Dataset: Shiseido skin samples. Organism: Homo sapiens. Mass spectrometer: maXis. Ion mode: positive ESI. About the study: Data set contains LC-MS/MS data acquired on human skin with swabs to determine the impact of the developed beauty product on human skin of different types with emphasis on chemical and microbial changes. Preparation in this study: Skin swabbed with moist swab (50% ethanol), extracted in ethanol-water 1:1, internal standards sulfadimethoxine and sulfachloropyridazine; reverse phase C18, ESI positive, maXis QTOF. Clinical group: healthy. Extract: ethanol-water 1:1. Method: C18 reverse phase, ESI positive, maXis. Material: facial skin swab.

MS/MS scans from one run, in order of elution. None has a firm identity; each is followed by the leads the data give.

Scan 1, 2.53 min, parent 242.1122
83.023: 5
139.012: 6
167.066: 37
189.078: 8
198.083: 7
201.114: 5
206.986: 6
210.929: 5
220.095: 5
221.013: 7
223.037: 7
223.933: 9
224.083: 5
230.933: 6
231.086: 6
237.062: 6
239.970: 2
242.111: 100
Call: By mass alone: 139.012 C5H3N2O3+, 83.023 C3H3N2O+.

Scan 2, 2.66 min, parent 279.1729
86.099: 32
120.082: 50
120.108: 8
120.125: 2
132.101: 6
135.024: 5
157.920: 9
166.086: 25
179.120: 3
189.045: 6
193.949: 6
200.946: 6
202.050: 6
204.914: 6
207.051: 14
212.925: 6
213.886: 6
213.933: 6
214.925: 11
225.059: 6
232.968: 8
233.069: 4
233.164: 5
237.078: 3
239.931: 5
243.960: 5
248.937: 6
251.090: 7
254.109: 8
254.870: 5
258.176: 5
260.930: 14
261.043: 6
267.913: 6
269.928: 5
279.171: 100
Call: Composition C15H23N2O3+; not identified further. A better scan would help confirm this.

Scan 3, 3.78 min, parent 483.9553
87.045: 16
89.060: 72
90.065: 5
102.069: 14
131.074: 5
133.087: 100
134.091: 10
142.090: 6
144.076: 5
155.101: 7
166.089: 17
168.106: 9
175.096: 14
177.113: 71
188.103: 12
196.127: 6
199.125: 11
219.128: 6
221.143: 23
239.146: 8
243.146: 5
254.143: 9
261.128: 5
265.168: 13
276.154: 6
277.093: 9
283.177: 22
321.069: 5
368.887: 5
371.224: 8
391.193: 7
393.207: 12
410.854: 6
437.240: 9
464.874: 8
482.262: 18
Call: By mass alone: 89.060 C4H9O2+, 87.045 C4H7O2+. Possible markers: 89.060 (polyethylene glycol unit).

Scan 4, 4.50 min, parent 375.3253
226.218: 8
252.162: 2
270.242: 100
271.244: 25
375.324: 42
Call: Likely CCCCCCCCCCCC(=O)N(CCO)CCN(CCO)CCO or a close isomer (C20H42N2O4, [M+H]+).
Annotated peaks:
- 375.324 C20H43N2O4+ (precursor)
- 270.242 C16H32NO2+
- 226.218 C14H28NO+
Chance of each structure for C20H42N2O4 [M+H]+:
- CCCCCCCCCCCC(=O)N(CCO)CCN(CCO)CCO, p=0.78
- other, p=0.22

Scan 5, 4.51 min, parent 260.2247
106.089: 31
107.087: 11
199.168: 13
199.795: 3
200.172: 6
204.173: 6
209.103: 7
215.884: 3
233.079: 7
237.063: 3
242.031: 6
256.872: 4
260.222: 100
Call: Composition C14H30NO3+; not identified further. A better scan would help confirm this.

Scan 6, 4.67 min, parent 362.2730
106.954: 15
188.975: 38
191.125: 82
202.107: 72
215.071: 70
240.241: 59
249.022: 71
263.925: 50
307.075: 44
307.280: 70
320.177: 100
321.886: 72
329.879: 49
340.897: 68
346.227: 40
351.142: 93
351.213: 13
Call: Best ion formula, uncertain: C22H36NO3+. A better scan would help confirm this. Some main peaks are unassigned, so the spectrum may be mixed.

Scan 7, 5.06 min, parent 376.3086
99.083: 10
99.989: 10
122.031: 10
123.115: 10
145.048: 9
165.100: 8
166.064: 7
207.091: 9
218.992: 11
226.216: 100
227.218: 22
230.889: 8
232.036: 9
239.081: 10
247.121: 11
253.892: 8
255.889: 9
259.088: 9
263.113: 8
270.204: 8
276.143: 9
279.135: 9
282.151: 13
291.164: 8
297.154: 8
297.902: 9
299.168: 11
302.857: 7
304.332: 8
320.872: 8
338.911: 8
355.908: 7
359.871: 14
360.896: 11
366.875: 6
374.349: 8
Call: Best ion formula, uncertain: C20H42NO5+. A better scan would help confirm this.

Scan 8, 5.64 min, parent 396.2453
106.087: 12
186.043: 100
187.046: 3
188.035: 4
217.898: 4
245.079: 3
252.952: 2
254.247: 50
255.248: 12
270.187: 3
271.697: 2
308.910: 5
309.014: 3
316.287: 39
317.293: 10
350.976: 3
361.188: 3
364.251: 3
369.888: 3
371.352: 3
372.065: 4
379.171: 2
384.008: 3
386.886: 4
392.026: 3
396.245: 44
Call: Mass differences fit SO3 to 316.287. By mass alone: 106.087 C4H12NO2+.
